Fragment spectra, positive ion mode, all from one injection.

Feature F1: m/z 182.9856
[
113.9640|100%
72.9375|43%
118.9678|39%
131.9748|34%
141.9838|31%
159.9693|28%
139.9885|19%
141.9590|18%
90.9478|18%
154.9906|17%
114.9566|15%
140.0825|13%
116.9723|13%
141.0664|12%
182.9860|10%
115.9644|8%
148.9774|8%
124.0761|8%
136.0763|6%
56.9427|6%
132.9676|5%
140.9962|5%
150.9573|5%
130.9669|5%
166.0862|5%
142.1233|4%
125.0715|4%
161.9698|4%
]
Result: Likely inorganic or metal-containing ion. Estimated probability 0.80. Eluted at 5.7 min.

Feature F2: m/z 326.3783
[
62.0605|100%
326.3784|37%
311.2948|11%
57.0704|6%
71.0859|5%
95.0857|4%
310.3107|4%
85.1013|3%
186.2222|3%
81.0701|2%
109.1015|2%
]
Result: The ion is C22H48N+. Some main peaks are unassigned, so the spectrum may be mixed. Eluted at 5.7 min.

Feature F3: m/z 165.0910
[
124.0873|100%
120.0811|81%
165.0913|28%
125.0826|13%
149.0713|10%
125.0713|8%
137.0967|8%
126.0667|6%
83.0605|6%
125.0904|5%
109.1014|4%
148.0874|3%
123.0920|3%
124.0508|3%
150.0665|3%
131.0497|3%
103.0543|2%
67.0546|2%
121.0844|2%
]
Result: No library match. Formula: undetermined. Low-mass fragments fit 137.0967 C9H13O+, 126.0667 C5H8N3O+, 125.0713 C6H9N2O+, 124.0873 C6H10N3+, 120.0811 C8H10N+. Commonly read as 120.0811 (phenylalanine immonium), though other structures fit. Eluted at 5.7 min.

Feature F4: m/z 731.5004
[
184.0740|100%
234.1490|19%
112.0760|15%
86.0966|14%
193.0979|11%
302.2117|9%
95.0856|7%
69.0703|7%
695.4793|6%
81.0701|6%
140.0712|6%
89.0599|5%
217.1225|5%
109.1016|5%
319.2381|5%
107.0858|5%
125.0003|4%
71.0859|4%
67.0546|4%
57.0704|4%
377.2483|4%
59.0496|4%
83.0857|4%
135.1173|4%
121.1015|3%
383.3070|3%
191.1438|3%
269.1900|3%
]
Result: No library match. Formula candidates: C45H67N2O6+, score 0.53. Top candidate: [M+H]+ of C45H66N2O6. If C45H67N2O6+: peaks explained: 695.4793 C45H63N2O4+, 319.2381 C19H31N2O2+, 302.2117 C19H28NO2+, 234.1490 C14H20NO2+, 217.1225 C14H17O2+, 193.0979 C10H13N2O2+, 140.0712 C7H10NO2+, 112.0760 C6H10NO+, 109.1016 C8H13+, 107.0858 C8H11+, 95.0856 C7H11+, 86.0966 C5H12N+, 81.0701 C6H9+, 71.0859 C5H11+, 69.0703 C5H9+. Eluted at 5.7 min.

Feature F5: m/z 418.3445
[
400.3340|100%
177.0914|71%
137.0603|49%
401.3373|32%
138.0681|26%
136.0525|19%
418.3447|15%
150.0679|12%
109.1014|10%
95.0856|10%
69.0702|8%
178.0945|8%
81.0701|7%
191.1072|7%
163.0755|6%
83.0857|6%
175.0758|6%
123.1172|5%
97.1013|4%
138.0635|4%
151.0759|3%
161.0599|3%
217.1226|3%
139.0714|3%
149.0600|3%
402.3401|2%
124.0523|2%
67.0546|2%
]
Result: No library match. Formula candidates: C24H49ClNO2+, score 0.19; C25H44N3O2+, score 0.10. Losses from the precursor: H2O to 400.3340. Low-mass fragments fit 137.0603 C8H9O2+, 123.1172 C9H15+, 109.1014 C8H13+, 95.0856 C7H11+, 83.0857 C6H11+, 81.0701 C6H9+, 69.0702 C5H9+. Eluted at 5.8 min.

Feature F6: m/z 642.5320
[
81.0701|100% (C6H9+)
95.0856|92% (C7H11+)
279.2321|81% (C18H31O2+)
109.1015|63% (C8H13+)
67.0546|48% (C5H7+)
121.1015|42% (C9H13+)
123.1172|39% (C9H15+)
135.1173|34% (C10H15+)
261.2215|30% (C18H29O+)
297.2427|27% (C18H33O3+)
59.0496|25% (C3H7O+)
161.1327|23% (C12H17+)
107.0857|23% (C8H11+)
147.1173|23% (C11H15+)
93.0700|22% (C7H9+)
243.2109|20% (C18H27+)
83.0857|19% (C6H11+)
133.1016|19% (C10H13+)
97.1013|19% (C7H13+)
280.2356|18%
173.1177|17% (C9H17O3+)
137.1330|17% (C10H17+)
69.0703|16% (C5H9+)
165.1277|16% (C11H17O+)
179.1434|15% (C12H19O+)
149.1328|14% (C11H17+)
119.0859|13% (C9H11+)
89.0598|13%
]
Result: Best ion formula, uncertain: C37H72NO7+. Estimated probability 0.52. Eluted at 5.8 min.

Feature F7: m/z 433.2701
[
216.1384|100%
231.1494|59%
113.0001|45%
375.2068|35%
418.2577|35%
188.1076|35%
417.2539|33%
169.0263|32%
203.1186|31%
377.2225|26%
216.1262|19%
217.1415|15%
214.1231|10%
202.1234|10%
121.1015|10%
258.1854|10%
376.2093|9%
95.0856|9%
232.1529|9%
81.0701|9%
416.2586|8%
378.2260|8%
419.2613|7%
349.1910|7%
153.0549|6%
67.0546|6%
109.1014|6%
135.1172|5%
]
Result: Best ion formula, uncertain: C22H42O6P+. This scan alone may not settle the call. Eluted at 5.8 min.

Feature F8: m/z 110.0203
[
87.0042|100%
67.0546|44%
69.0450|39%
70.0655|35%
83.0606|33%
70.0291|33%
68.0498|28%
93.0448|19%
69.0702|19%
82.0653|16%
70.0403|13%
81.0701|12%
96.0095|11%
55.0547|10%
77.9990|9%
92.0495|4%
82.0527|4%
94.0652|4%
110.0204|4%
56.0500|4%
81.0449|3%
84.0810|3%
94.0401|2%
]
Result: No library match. Formula: undetermined. Low-mass fragments fit 70.0291 C3H4NO+. Eluted at 5.8 min.

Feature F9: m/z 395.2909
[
169.0263|100%
113.0001|81%
86.0966|67% (C5H12N+)
323.2694|60% (C19H35N2O2+)
305.2590|45% (C19H33N2O+)
365.2803|40% (C21H37N2O3+)
69.0702|35% (C5H9+)
81.0701|34% (C6H9+)
132.1024|32% (C6H14NO2+)
95.0856|28% (C7H11+)
83.0857|25% (C6H11+)
57.0704|22% (C4H9+)
109.1015|21% (C8H13+)
97.1014|20% (C7H13+)
67.0546|18% (C5H7+)
347.2699|15% (C21H35N2O2+)
55.0547|15% (C4H7+)
324.2732|15%
226.1805|14% (C13H24NO2+)
340.2840|13%
71.0858|12% (C5H11+)
93.0700|12% (C7H9+)
107.0857|12% (C8H11+)
140.1439|10% (C9H18N+)
89.0598|10%
111.1171|10% (C8H15+)
332.2587|10% (C21H34NO2+)
70.0655|10% (C4H8N+)
]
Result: Best ion formula, uncertain: C22H39N2O4+. This ion alone may not settle the call. Estimated probability 0.83. Eluted at 5.8 min.

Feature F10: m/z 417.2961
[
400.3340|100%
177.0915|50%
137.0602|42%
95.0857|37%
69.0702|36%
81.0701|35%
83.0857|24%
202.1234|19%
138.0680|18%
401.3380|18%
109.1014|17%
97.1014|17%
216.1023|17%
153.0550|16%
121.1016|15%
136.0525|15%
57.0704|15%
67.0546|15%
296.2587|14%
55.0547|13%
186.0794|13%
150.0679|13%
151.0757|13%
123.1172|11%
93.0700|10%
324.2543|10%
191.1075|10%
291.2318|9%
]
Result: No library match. Formula: undetermined. Low-mass fragments fit 153.0550 C8H9O3+, 137.0602 C8H9O2+, 123.1172 C9H15+, 121.1016 C9H13+, 109.1014 C8H13+, 97.1014 C7H13+, 95.0857 C7H11+, 93.0700 C7H9+, 83.0857 C6H11+, 81.0701 C6H9+, 69.0702 C5H9+, 67.0546 C5H7+, 57.0704 C4H9+, 55.0547 C4H7+. Eluted at 5.8 min.

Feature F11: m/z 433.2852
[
414.3495|100%
151.0757|87% (C9H11O2+)
415.3528|55%
433.2850|35% (C28H37N2O2+ (precursor))
191.1071|30% (C12H15O2+)
150.0678|28% (C9H10O2+•)
216.1384|28% (C14H18NO+)
231.1492|19% (C14H19N2O+)
152.0788|12%
416.3560|10%
375.2069|10% (C24H27N2O2+)
188.1075|9% (C12H14NO+)
418.2579|9%
113.0000|8%
203.1185|8% (C12H15N2O+)
377.2225|8% (C24H29N2O2+)
417.2538|7% (C27H33N2O2+)
169.0262|6%
192.1103|6%
152.0836|6%
216.1261|4%
164.0836|4%
95.0856|4%
217.1415|4%
175.0757|3%
109.1014|3%
189.0916|3%
232.1526|3%
]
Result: The ion is C28H37N2O2+. This scan alone may not settle the call. Estimated probability 0.93. Eluted at 5.8 min.

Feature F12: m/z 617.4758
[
319.2246|100% (C18H32NaO3+)
321.2405|60% (C18H34NaO3+)
617.4757|26% (C36H66NaO6+ (precursor))
320.2281|23%
322.2437|14%
81.0701|5% (C6H9+)
95.0857|5% (C7H11+)
337.2352|5% (C18H34NaO4+)
109.1015|4% (C8H13+)
93.0700|3%
279.2321|3%
107.0859|3%
119.0858|2%
69.0703|2%
97.1014|2%
121.1016|2%
83.0857|2%
135.1174|2%
264.2688|2%
]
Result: C36H66NaO6+; most likely C36H66O6 as [M+Na]+. No structure assigned. Estimated probability 0.75. Eluted at 5.8 min.

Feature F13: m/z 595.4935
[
95.0856|100% (C7H11+)
81.0701|93% (C6H9+)
109.1015|56% (C8H13+)
279.2321|44% (C18H31O2+)
67.0546|43% (C5H7+)
97.1014|37% (C7H13+)
123.1172|34% (C9H15+)
121.1016|34% (C9H13+)
83.0857|33% (C6H11+)
69.0702|27% (C5H9+)
135.1173|25% (C10H15+)
161.1326|24% (C12H17+)
147.1172|23% (C11H15+)
261.2217|22% (C18H29O+)
107.0858|20% (C8H11+)
133.1017|20% (C10H13+)
137.1330|18% (C10H17+)
93.0700|18% (C7H9+)
179.1435|16% (C12H19O+)
263.2372|16% (C18H31O+)
119.0859|15% (C9H11+)
165.1277|14% (C11H17O+)
111.1171|13% (C8H15+)
55.0547|13% (C4H7+)
310.3111|13%
243.2109|12% (C18H27+)
149.1328|12% (C11H17+)
281.2479|11% (C18H33O2+)
]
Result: Best ion formula, uncertain: C36H67O6+. Estimated probability 0.61. Eluted at 5.8 min.

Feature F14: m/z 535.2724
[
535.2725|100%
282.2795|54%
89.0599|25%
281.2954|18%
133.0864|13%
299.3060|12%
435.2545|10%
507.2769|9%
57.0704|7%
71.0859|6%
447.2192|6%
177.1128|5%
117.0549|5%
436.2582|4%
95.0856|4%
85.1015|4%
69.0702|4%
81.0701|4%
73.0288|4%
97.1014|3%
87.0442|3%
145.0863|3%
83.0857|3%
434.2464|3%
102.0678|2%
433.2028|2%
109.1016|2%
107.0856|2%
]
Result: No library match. Formula: undetermined. Low-mass fragments fit 145.0863 C7H13O3+, 133.0864 C6H13O3+, 117.0549 C5H9O3+, 97.1014 C7H13+, 95.0856 C7H11+, 89.0599 C4H9O2+, 87.0442 C4H7O2+, 85.1015 C6H13+, 83.0857 C6H11+, 81.0701 C6H9+, 73.0288 C3H5O2+, 71.0859 C5H11+, 69.0702 C5H9+, 57.0704 C4H9+. Commonly read as 133.0864 (polyethylene glycol unit), 89.0599 (polyethylene glycol unit), though other structures fit. Eluted at 5.8 min.

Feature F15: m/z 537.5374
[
282.2795|100% (C18H36NO+)
281.2954|34% (C18H37N2+)
299.3060|24% (C18H39N2O+)
283.2828|21%
258.1855|21%
400.2851|5%
300.3093|5%
537.5377|5% (C34H69N2O2+ (precursor))
117.0549|3%
372.2537|2%
259.1892|2%
]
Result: Tentatively N-[2-(hexadecanoylamino)ethyl]hexadecanamide, CCCCCCCCCCCCCCCC(=O)NCCNC(=O)CCCCCCCCCCCCCCC or a related isomer (C34H68N2O2, [M+H]+). Estimated probability 0.67. Eluted at 5.9 min.
Possible structures for C34H68N2O2 [M+H]+ (probability): N-[2-(hexadecanoylamino)ethyl]hexadecanamide, CCCCCCCCCCCCCCCC(=O)NCCNC(=O)CCCCCCCCCCCCCCC (67%) | not listed (33%)

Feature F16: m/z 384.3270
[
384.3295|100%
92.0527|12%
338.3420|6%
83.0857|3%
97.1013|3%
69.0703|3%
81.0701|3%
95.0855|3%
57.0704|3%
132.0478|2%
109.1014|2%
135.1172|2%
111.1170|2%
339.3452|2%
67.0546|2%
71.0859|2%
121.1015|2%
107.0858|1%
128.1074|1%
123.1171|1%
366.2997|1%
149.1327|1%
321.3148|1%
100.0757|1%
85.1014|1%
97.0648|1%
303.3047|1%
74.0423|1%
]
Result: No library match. Formula: undetermined. Low-mass fragments fit 149.1327 C11H17+, 135.1172 C10H15+, 128.1074 C7H14NO+, 123.1171 C9H15+, 121.1015 C9H13+, 111.1170 C8H15+, 109.1014 C8H13+, 107.0858 C8H11+, 100.0757 C5H10NO+, 97.1013 C7H13+, 97.0648 C6H9O+, 95.0855 C7H11+, 85.1014 C6H13+, 83.0857 C6H11+, 81.0701 C6H9+, 71.0859 C5H11+, 69.0703 C5H9+, 67.0546 C5H7+, 57.0704 C4H9+. Eluted at 5.9 min.

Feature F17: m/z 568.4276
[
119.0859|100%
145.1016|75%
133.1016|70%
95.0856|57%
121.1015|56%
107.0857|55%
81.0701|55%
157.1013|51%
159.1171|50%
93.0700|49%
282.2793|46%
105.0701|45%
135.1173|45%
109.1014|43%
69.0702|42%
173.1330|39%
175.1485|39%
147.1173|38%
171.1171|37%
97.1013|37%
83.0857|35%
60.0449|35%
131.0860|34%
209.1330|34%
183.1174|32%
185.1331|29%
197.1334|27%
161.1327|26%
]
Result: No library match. Formula candidates: C36H59NO2P+, score 0.11. Low-mass fragments fit 173.1330 C13H17+, 171.1171 C13H15+, 161.1327 C12H17+, 159.1171 C12H15+, 157.1013 C12H13+, 147.1173 C11H15+, 145.1016 C11H13+, 135.1173 C10H15+, 133.1016 C10H13+, 131.0860 C10H11+, 121.1015 C9H13+, 119.0859 C9H11+, 109.1014 C8H13+, 107.0857 C8H11+, 105.0701 C8H9+, 97.1013 C7H13+, 95.0856 C7H11+, 93.0700 C7H9+, 83.0857 C6H11+, 81.0701 C6H9+, 69.0702 C5H9+, 60.0449 C2H6NO+. Eluted at 6.0 min.

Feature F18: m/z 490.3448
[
361.1929|100% (C21H30O3P+)
417.2554|50% (C25H38O3P+)
305.1303|45% (C17H22O3P+)
473.3181|32% (C29H46O3P+)
362.1961|26%
418.2590|18%
249.0677|13% (C13H14O3P+)
474.3217|13%
57.0703|9% (C4H9+)
306.1337|7%
363.1729|5%
81.0701|4%
378.1913|3%
377.1873|3%
95.0855|3%
307.1094|3%
251.0469|3%
265.0626|3%
69.0702|2%
321.1254|2%
147.1172|2%
]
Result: Best ion formula, uncertain: C29H49NO3P+. This scan alone may not settle the call. Estimated probability 0.77. Eluted at 6.0 min.
Possible structures for C29H45O3P [M+NH4]+ (probability): bis(2,4-ditert-butylphenyl) methyl phosphite, COP(Oc1ccc(C(C)(C)C)cc1C(C)(C)C)Oc1ccc(C(C)(C)C)cc1C(C)(C)C (29%) | CC(C)(C)c1ccc(OP(C)(=O)Oc2ccc(C(C)(C)C)cc2C(C)(C)C)c(C(C)(C)C)c1 (8%) | not listed (63%)

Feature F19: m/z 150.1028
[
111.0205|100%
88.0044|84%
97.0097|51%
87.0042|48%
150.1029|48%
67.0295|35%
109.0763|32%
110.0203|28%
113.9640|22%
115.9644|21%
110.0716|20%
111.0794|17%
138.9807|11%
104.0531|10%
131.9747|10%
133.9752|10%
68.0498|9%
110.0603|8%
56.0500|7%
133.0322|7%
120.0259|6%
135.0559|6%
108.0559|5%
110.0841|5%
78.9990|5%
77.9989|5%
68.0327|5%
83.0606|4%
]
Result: Best ion formula, uncertain: C8H12N3+. This spectrum alone may not be enough to confirm it. Some main peaks are unassigned, so the spectrum may be mixed. Eluted at 6.0 min.

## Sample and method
Sample origin: Mus musculus
Instrument: Q-Exactive
Preparation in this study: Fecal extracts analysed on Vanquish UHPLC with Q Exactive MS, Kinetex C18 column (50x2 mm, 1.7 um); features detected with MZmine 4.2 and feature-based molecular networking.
Material: feces
Genotype: Apoe knockout
Study: ApoEKO IHC mousegut
